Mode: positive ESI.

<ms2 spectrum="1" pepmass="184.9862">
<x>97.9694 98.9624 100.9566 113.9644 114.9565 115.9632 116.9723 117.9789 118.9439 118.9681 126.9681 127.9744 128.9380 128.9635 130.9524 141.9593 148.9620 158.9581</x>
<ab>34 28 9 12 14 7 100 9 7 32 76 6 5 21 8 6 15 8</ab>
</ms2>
Likely inorganic or metal-containing ion. Eluted at 12.2 min.

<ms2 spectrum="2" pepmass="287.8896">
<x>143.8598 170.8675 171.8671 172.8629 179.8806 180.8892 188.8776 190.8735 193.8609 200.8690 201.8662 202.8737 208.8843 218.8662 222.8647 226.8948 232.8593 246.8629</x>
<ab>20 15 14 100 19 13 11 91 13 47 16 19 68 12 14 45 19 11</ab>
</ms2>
Likely inorganic or metal-containing ion. Eluted at 12.4 min.

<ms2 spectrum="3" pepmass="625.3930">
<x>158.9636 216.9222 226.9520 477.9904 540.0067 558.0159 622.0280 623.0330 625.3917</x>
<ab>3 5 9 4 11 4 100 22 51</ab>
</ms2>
The ion is C32H58NaO10+. This ion alone may not settle the call. Some main peaks are unassigned, so the spectrum may be mixed. Eluted at 11.5 min.

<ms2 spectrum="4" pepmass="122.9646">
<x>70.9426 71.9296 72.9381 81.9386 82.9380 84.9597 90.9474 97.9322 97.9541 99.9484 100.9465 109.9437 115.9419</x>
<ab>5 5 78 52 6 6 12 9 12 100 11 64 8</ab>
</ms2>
Likely inorganic or metal-containing ion. Eluted at 12.4 min.

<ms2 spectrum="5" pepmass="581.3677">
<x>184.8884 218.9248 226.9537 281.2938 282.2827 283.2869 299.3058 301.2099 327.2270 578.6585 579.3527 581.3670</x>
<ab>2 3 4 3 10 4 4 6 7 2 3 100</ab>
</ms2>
The ion is C30H54NaO9+. This ion alone may not settle the call. Eluted at 11.4 min.

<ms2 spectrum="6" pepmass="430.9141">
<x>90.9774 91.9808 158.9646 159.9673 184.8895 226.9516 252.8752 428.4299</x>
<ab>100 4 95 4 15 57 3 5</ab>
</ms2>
Likely inorganic or metal-containing ion. Eluted at 12.1 min.

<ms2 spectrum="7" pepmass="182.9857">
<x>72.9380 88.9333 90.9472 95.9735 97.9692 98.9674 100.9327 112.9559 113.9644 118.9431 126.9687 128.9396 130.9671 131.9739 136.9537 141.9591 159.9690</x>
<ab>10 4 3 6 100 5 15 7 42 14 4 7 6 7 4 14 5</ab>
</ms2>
Likely inorganic or metal-containing ion. Eluted at 12.4 min.

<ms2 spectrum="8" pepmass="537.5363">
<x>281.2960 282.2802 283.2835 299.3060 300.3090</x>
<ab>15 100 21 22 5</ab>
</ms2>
[M+H]+ of C34H68N2O2; a weak lead is N-[2-(hexadecanoylamino)ethyl]hexadecanamide, CCCCCCCCCCCCCCCC(=O)NCCNC(=O)CCCCCCCCCCCCCCC or something close to it. Likely class: Fatty Acyls. Eluted at 11.3 min.
Chance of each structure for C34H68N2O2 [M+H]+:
- 0.68 N-[2-(hexadecanoylamino)ethyl]hexadecanamide, CCCCCCCCCCCCCCCC(=O)NCCNC(=O)CCCCCCCCCCCCCCC
- 0.32 not listed
Annotated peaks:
- 281.2960 C18H37N2+
- 282.2802 C18H36NO+
- 299.3060 C18H39N2O+

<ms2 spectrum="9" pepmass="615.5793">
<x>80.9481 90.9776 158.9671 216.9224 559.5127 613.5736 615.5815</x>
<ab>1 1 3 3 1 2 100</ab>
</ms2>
Likely inorganic or metal-containing ion. Eluted at 11.6 min.

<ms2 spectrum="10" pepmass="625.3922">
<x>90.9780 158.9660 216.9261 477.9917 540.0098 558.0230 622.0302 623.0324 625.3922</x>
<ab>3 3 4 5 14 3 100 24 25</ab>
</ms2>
The ion is C32H58NaO10+. This ion alone may not settle the call. Some main peaks are unassigned, so the spectrum may be mixed. Eluted at 12.0 min.

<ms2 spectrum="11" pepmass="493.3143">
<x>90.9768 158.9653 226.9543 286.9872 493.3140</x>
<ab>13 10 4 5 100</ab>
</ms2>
The ion is C26H46NaO7+. This ion alone may not settle the call. Eluted at 11.9 min.

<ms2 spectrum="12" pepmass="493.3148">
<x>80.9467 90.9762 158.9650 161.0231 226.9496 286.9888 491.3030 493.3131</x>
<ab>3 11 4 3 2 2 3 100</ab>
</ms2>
The ion is C26H46NaO7+. This ion alone may not settle the call. Eluted at 11.4 min.

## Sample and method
Sample origin: Homo sapiens
Mass spectrometer: maXis
Preparation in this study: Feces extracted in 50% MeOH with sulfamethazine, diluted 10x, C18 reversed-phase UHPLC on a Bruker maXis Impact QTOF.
Sample metadata: method: C18 RP-UHPLC, Bruker maXis Impact; treatment: no buffer; material: feces; clinical group: HIV infection with opioid and methamphetamine addiction; extract: 50% methanol
Study: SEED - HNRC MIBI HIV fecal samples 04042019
Tags: CMI, SEED, HIV, fecal, Human
